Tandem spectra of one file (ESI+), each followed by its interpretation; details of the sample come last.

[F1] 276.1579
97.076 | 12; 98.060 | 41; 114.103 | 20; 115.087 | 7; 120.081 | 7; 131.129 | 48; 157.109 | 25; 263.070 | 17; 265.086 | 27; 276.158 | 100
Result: Low-mass fragments fit 157.109 C6H13N4O+, 131.129 C5H15N4+, 120.081 C8H10N+, 115.087 C5H11N2O+, 114.103 C5H12N3+, 98.060 C5H8NO+, 97.076 C5H9N2+. Elutes at 2.1 min.

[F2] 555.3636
84.081 | 61 C5H10N+; 123.117 | 32 C9H15+; 140.143 | 32 C9H18N+; 159.065 | 10 C7H11O4+; 166.159 | 25 C11H20N+; 216.123 | 34 C10H18NO4+; 298.201 | 64 C16H28NO4+; 341.244 | 11 C18H33N2O4+; 423.322 | 33 C24H43N2O4+; 555.365 | 100 C29H51N2O8+ precursor
Result: Ion formula probably C29H51N2O8+. Estimated probability 0.55. Elutes at 2.1 min.

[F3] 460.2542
81.070 | 10 C6H9+; 84.081 | 10 C5H10N+; 99.044 | 9 C5H7O2+; 102.091 | 10 C5H12NO+; 123.117 | 31 C9H15+; 159.065 | 9 C7H11O4+; 189.076 | 22 C8H13O5+; 216.123 | 34 C10H18NO4+; 246.134 | 100 C11H20NO5+; 460.255 | 42 C22H38NO9+ precursor
Result: Likely formula C22H37NO9 ([M+H]+, ion C22H38NO9+). Estimated probability 0.87. Elutes at 2.1 min.
Possible structures for C22H37NO9 [M+H]+ (probability): COC(=O)CCC(=O)OC1CC(C)(C)N(CCOC(=O)CCC(=O)OCCO)C(C)(C)C1 (in silico), p=20%; not listed, p=80%

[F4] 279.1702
86.097 | 100 C5H12N+; 120.081 | 88 C8H10N+; 123.117 | 3; 132.102 | 3; 166.086 | 15 C9H12NO2+; 171.126 | 3; 202.108 | 2; 233.165 | 3; 258.170 | 2; 279.170 | 10 C15H23N2O3+ precursor
Result: Tentatively H-Leu-Phe-OH, CC(C)CC(N)C(=O)NC(Cc1ccccc1)C(=O)O or a related isomer (C15H22N2O3, [M+H]+). Class: Carboxylic acids and derivatives. Estimated probability 0.53. Elutes at 2.1 min.
Possible structures for C15H22N2O3 [M+H]+ (probability): H-Leu-Phe-OH, CC(C)CC(N)C(=O)NC(Cc1ccccc1)C(=O)O, p=53%; H-Ile-Phe, CCC(C)C(N)C(=O)NC(Cc1ccccc1)C(=O)O, p=6%; not listed, p=41%

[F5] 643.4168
84.081 | 28 C5H10N+; 86.097 | 7 C5H12N+; 102.091 | 69 C5H12NO+; 123.117 | 22 C9H15+; 146.118 | 54 C7H16NO2+; 159.065 | 12 C7H11O4+; 216.123 | 33 C10H18NO4+; 298.201 | 20 C16H28NO4+; 429.296 | 6 C22H41N2O6+; 643.418 | 100 C33H59N2O10+ precursor
Result: Ion formula probably C33H59N2O10+. Estimated probability 0.59. Elutes at 2.1 min.

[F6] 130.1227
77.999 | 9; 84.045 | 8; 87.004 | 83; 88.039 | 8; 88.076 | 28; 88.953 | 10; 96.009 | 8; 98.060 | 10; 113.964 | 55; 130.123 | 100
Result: Likely formula C7H15NO ([M+H]+, ion C7H16NO+). Elutes at 2.2 min.

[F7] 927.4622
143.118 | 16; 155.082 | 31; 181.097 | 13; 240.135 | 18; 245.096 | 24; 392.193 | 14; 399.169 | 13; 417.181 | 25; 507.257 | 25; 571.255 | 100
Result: Low-mass fragments fit 155.082 C7H11N2O2+, 143.118 C7H15N2O+. Elutes at 2.2 min.

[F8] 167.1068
84.960 | 100; 93.070 | 10 C7H9+ (C3H6O2 lost); 102.970 | 26; 107.086 | 72 C8H11+ (C2H4O2 lost); 109.065 | 17 C7H9O+ (C3H6O lost); 120.981 | 16; 121.101 | 23 C9H13+ (CH2O2 lost); 143.997 | 8; 149.096 | 39 C10H13O+ (H2O lost); 167.107 | 28 C10H15O2+ precursor
Result: The ion is C10H15O2+. May be an in-source fragment. Estimated probability 0.99. Elutes at 2.2 min.

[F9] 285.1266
79.018 | 1; 86.096 | 6 C5H12N+; 92.049 | 5 C6H6N+; 96.044 | 1; 108.044 | 40 C6H6NO+; 110.060 | 3; 130.017 | 4; 156.011 | 100 C6H6NO2S+
Result: Likely formula C13H20N2O3S ([M+H]+, ion C13H21N2O3S+). Estimated probability 0.73. Elutes at 2.2 min.

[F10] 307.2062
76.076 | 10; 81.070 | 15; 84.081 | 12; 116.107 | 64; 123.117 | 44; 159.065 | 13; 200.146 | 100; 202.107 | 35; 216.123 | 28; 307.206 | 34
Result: Low-mass fragments fit 123.117 C9H15+, 116.107 C6H14NO+, 84.081 C5H10N+, 81.070 C6H9+, 76.076 C3H10NO+. Elutes at 2.2 min.

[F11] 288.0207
92.050 | 5 C6H6N+; 93.053 | 4; 108.044 | 36 C6H6NO+; 109.048 | 38; 132.014 | 4; 156.012 | 80 C6H6NO2S+; 157.015 | 100; 158.007 | 10; 159.010 | 12 C6H7O3S+; 288.020 | 36 C10H11ClN3O3S+ precursor
Result: [M+H]+ of C10H10ClN3O3S; best candidate, uncertain: Cc1onc(NS(=O)(=O)c2ccc(N)cc2)c1Cl. Estimated probability 0.65. Elutes at 2.3 min.
Possible structures for C10H10ClN3O3S [M+H]+ (probability): Cc1onc(NS(=O)(=O)c2ccc(N)cc2)c1Cl, p=65%; not listed, p=35%

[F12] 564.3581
86.097 | 32; 89.060 | 17 C4H9O2+; 110.071 | 52; 120.081 | 100; 136.076 | 23; 155.082 | 14; 166.086 | 18 C9H12NO2+; 181.097 | 20; 245.095 | 14 C18H13O+; 294.181 | 16
Result: The ion is C24H54NO13+. Class: Organooxygen compounds. This scan alone may not settle the call. Estimated probability 0.97. Elutes at 2.3 min.

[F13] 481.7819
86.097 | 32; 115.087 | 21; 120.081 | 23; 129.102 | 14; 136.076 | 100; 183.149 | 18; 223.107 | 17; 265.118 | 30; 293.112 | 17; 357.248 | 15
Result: Low-mass fragments fit 136.076 C8H10NO+, 129.102 C6H13N2O+, 120.081 C8H10N+, 115.087 C5H11N2O+, 86.097 C5H12N+. Possible markers: 136.076 (tyrosine immonium), 120.081 (phenylalanine immonium), 86.097 (leucine or isoleucine immonium). Elutes at 2.3 min.

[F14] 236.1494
86.097 | 12; 87.100 | 6; 113.060 | 100 C6H9O2+; 120.081 | 3; 138.092 | 6; 159.065 | 27 C7H11O4+ (C3H11NO lost); 182.081 | 6; 193.058 | 1; 218.117 | 3; 218.154 | 3
Result: Ion formula probably C10H22NO5+. Estimated probability 0.51. Elutes at 2.3 min.

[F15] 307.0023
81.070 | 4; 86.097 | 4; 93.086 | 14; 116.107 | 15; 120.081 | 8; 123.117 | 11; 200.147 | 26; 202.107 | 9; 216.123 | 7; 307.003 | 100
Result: The ion is C10H9ClN4NaO2S+. This ion alone may not settle the call. Elutes at 2.3 min.

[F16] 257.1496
84.045 | 49 C4H6NO+; 84.081 | 9 C5H10N+; 86.097 | 100 C5H12N+; 102.091 | 32 C5H12NO+; 123.117 | 16 C9H15+; 146.118 | 64 C7H16NO2+; 193.139 | 16; 197.129 | 89 C10H17N2O2+ (C2H4O2 lost); 202.107 | 9 C9H16NO4+ (C3H5N lost); 225.124 | 9 C11H17N2O3+ (CH4O lost)
Result: Likely formula C12H20N2O4 ([M+H]+, ion C12H21N2O4+). Class: Carboxylic acids and derivatives. Estimated probability 0.72. Elutes at 2.4 min.
Possible structures for C12H20N2O4 [M+H]+ (probability): Pyroglutamylleucine methyl ester, COC(=O)C(CC(C)C)NC(=O)C1CCC(=O)N1, p=18%; not listed, p=82%

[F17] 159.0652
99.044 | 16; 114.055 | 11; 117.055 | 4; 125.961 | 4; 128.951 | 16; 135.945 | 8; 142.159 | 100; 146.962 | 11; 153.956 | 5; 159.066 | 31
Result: Ion formula probably C7H11O4+. This scan alone may not settle the call. Much of the strong signal is not assigned to this ion. Elutes at 2.4 min.

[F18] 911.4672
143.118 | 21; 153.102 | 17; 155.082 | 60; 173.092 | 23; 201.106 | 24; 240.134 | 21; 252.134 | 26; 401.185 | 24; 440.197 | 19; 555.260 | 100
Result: Low-mass fragments fit 173.092 C7H13N2O3+, 155.082 C7H11N2O2+, 153.102 C8H13N2O+, 143.118 C7H15N2O+. Elutes at 2.4 min.

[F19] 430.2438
81.070 | 8 C6H9+; 84.081 | 6 C5H10N+ tetrahydropyridinium (piperidine type); 99.044 | 6 C5H7O2+; 102.091 | 8 C5H12NO+; 115.039 | 11 C5H7O3+ from *C(=O)CCC(=O)OC; 123.117 | 24 C9H15+; 159.065 | 27 C7H11O4+ from *CCOC(=O)CCC(=O)OC; 216.123 | 100 C10H18NO4+; 242.139 | 4 C12H20NO4+; 430.244 | 32 C21H36NO8+ precursor
Result: Likely COC(=O)CCC(=O)OCCN1C(C)(C)CC(OC(=O)CCC(=O)OC)CC1(C)C (C21H35NO8, [M+H]+). Class: Carboxylic acids and derivatives. Estimated probability 0.78. Elutes at 2.4 min.
Possible structures for C21H35NO8 [M+H]+ (probability): COC(=O)CCC(=O)OCCN1C(C)(C)CC(OC(=O)CCC(=O)OC)CC1(C)C, p=78%; not listed, p=22%

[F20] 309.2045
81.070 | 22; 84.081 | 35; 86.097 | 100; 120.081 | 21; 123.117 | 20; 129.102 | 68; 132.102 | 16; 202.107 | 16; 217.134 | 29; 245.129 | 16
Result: Low-mass fragments fit 132.102 C6H14NO2+, 129.102 C6H13N2O+, 123.117 C9H15+, 120.081 C8H10N+, 86.097 C5H12N+, 84.081 C5H10N+, 81.070 C6H9+. Possible markers: 120.081 (phenylalanine immonium), 86.097 (leucine or isoleucine immonium), 84.081 (lysine or pipecolate immonium). Elutes at 2.4 min.

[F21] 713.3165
81.070 | 9 C6H9+; 84.081 | 29 C5H10N+; 115.039 | 9 C5H7O3+; 123.117 | 29 C9H15+; 136.076 | 33 C8H10NO+; 159.065 | 27 C7H11O4+; 166.159 | 9 C11H20N+; 216.123 | 100 C10H18NO4+; 298.201 | 33 C16H28NO4+; 499.301 | 11
Result: Likely formula C34H44N6O11 ([M+H]+, ion C34H45N6O11+). This scan alone may not settle the call. Estimated probability 0.79. Elutes at 2.4 min.
Possible structures for C34H44N6O11 [M+H]+ (probability): CC(C)CC(NC(=O)C1CCC(=O)N1)C(=O)NC(CO)C(=O)NC(Cc1ccc(O)cc1)C(=O)NCC(=O)NC(Cc1ccc(O)cc1)C(=O)O (in silico), p=11%; not listed, p=89%

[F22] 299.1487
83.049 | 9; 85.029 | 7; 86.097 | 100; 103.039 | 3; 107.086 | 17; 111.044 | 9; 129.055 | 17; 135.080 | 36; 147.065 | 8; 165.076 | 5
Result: Low-mass fragments fit 135.080 C9H11O+, 129.055 C6H9O3+, 111.044 C6H7O2+, 107.086 C8H11+, 86.097 C5H12N+, 85.029 C4H5O2+, 83.049 C5H7O+. Possible markers: 86.097 (leucine or isoleucine immonium). Elutes at 2.4 min.

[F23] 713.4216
81.070 | 10 C6H9+; 84.081 | 33 C5H10N+; 123.117 | 31 C9H15+; 136.076 | 17 C8H10NO+; 159.065 | 28 C7H11O4+; 166.159 | 10 C11H20N+; 216.123 | 100 C10H18NO4+; 298.201 | 35 C16H28NO4+; 499.301 | 11 C25H43N2O8+; 713.423 | 33 C36H61N2O12+ precursor
Result: Ion formula probably C36H61N2O12+. Estimated probability 0.67. Elutes at 2.4 min.

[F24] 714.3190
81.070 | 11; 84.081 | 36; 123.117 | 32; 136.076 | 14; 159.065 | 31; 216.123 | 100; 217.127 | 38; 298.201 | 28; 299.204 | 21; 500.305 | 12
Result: Low-mass fragments fit 136.076 C8H10NO+, 123.117 C9H15+, 84.081 C5H10N+, 81.070 C6H9+. Possible markers: 84.081 (lysine or pipecolate immonium). Elutes at 2.5 min.

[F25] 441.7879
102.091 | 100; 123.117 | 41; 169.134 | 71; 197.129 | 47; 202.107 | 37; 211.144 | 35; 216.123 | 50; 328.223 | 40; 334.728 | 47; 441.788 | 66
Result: Low-mass fragments fit 169.134 C9H17N2O+, 123.117 C9H15+, 102.091 C5H12NO+. Elutes at 2.5 min.

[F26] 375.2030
85.040 | 18 C3H5N2O+; 86.097 | 11 C5H12N+; 120.081 | 100 C8H10N+; 132.081 | 55 C9H10N+; 141.103 | 11 C7H13N2O+; 187.087 | 42 C11H11N2O+; 211.108 | 27 C10H15N2O3+; 216.113 | 57 C12H14N3O+; 244.108 | 52 C13H14N3O2+; 375.199 | 11 C19H27N4O4+ precursor
Result: Tentatively CC(C)CC(NC(=O)C(Cc1c[nH]c2ccccc12)NC(=O)CN)C(=O)O or a related isomer (C19H26N4O4, [M+H]+). Estimated probability 0.51. Elutes at 2.5 min.

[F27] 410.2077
86.097 | 12 C5H12N+; 120.081 | 75 C8H10N+; 127.086 | 12 C6H11N2O+; 155.082 | 9 C7H11N2O2+; 166.086 | 8 C9H12NO2+; 184.059 | 5; 217.134 | 100 C13H17N2O+; 245.129 | 45 C14H17N2O2+; 297.142 | 9; 313.154 | 27 C18H21N2O3+ (C5H7NO lost)
Result: Likely Pro-Phe-Phe, O=C(O)C(Cc1ccccc1)NC(=O)C(Cc1ccccc1)NC(=O)C1CCCN1 or a close isomer (C23H27N3O4, [M+H]+). Estimated probability 0.70. Elutes at 2.5 min.
Possible structures for C23H27N3O4 [M+H]+ (probability): Pro-Phe-Phe, O=C(O)C(Cc1ccccc1)NC(=O)C(Cc1ccccc1)NC(=O)C1CCCN1, p=70%; not listed, p=30%

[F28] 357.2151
81.070 | 20 C6H9+; 86.097 | 18 C5H12N+; 99.044 | 18 C5H7O2+; 123.117 | 44 C9H15+; 143.094 | 80; 159.065 | 38 C8H10NNaO+•; 202.107 | 47 C10H15N2NaO+•; 216.123 | 86 C11H17N2NaO+•; 250.154 | 100; 357.218 | 25 C19H30N2NaO3+ precursor
Result: Ion formula probably C19H30N2NaO3+. This ion alone may not settle the call. Estimated probability 0.70. Elutes at 2.5 min.

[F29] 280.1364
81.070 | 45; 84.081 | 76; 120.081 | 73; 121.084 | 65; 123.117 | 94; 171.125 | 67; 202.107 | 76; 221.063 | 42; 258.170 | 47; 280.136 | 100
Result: Precursor loses C3H9N to 221.063. Low-mass fragments fit 123.117 C9H15+, 120.081 C8H10N+, 84.081 C5H10N+, 81.070 C6H9+. Possible markers: 120.081 (phenylalanine immonium), 84.081 (lysine or pipecolate immonium). Elutes at 2.6 min.

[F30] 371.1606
86.097 | 32 C5H12N+; 120.081 | 100 C8H10N+; 123.044 | 9 C7H7O2+; 136.076 | 70 C8H10NO+; 147.044 | 9 C9H7O2+; 162.091 | 62 C10H12NO+; 165.055 | 70 C9H9O3+; 171.077 | 12 C7H11N2O3+; 182.081 | 86 C9H12NO3+; 371.161 | 10 C20H23N2O5+ precursor
Result: Tentatively CC(=O)NC(Cc1ccccc1)C(=O)NC(Cc1ccc(O)cc1)C(=O)O or a related isomer (C20H22N2O5, [M+H]+). Class: Carboxylic acids and derivatives. Estimated probability 0.68. Elutes at 2.6 min.
Possible structures for C20H22N2O5 [M+H]+ (probability): CC(=O)NC(Cc1ccccc1)C(=O)NC(Cc1ccc(O)cc1)C(=O)O, p=68%; not listed, p=32%

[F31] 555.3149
86.097 | 100 C5H12N+; 132.102 | 5 C6H14NO2+; 143.118 | 5 C7H15N2O+; 171.113 | 5 C8H15N2O2+; 183.077 | 5 C8H11N2O3+; 189.123 | 6 C8H17N2O3+; 302.206 | 5; 339.203 | 16; 367.198 | 10 C17H27N4O5+; 424.219 | 10 C19H30N5O6+
Result: Likely formula C25H42N6O8 ([M+H]+, ion C25H43N6O8+). Estimated probability 0.74. Elutes at 2.6 min.

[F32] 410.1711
91.054 | 8 C7H7+; 120.081 | 100 C8H10N+; 130.065 | 13 C9H8N+; 157.076 | 5 C10H9N2+; 158.060 | 3; 166.086 | 36 C9H12NO2+; 175.087 | 17 C10H11N2O+; 203.082 | 48 C11H11N2O2+; 245.092 | 70 C13H13N2O3+; 410.174 | 2 C22H24N3O5+ precursor
Result: Likely formula C22H23N3O5 ([M+H]+, ion C22H24N3O5+). Class: Carboxylic acids and derivatives. Estimated probability 0.81. Elutes at 2.8 min.
Possible structures for C22H23N3O5 [M+H]+ (probability): O=C(CC1NC(=O)C(Cc2ccccc2)NC1=O)NC(Cc1ccccc1)C(=O)O (in silico), p=17%; not listed, p=83%

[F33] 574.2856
81.070 | 19 C6H9+; 84.081 | 14 C5H10N+; 99.044 | 25 C5H7O2+; 102.091 | 12 C5H12NO+; 115.039 | 13 C5H7O3+; 123.117 | 42 C9H15+; 159.065 | 100 C7H11O4+; 216.123 | 98 C10H18NO4+; 360.166 | 88 C16H26NO8+; 574.285 | 53 C27H44NO12+ precursor
Result: Ion formula probably C27H44NO12+. Estimated probability 0.78. Elutes at 2.9 min.

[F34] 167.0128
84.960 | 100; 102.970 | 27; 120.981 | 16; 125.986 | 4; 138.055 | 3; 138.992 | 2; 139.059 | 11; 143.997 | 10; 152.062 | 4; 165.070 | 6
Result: Likely inorganic or metal-containing ion. Estimated probability 0.80. Elutes at 2.9 min.

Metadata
Organism or sample type: Homo sapiens
MS platform: Q Exactive
Study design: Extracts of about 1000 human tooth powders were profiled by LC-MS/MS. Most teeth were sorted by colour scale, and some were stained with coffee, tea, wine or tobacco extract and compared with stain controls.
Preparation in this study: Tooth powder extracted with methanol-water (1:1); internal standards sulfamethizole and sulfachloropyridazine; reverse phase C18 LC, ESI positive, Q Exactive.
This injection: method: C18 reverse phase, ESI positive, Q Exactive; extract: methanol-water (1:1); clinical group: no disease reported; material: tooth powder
Title: phase2 1000 teeth
Keywords: Teeth, Stains
